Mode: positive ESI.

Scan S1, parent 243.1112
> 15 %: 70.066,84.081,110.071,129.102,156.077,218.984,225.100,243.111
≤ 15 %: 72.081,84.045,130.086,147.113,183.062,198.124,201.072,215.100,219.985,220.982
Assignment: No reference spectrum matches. No formula scored well. Losses from the precursor: H2O to 225.100. Fragments with one fitting formula: 84.081 C5H10N+, 72.081 C4H10N+, 70.066 C4H8N+. Commonly read as 84.081 (lysine or pipecolate immonium), 70.066 (proline immonium), though other structures fit. Retention time: 0.2 min.

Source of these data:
Organism: Mus musculus
MS platform: Q Exactive
Preparation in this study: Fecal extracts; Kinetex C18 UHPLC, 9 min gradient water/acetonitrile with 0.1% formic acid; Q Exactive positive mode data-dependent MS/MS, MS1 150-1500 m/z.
Method: C18 UHPLC, Q Exactive, positive mode
Material: feces
Strain: C57BL/6N
Dataset: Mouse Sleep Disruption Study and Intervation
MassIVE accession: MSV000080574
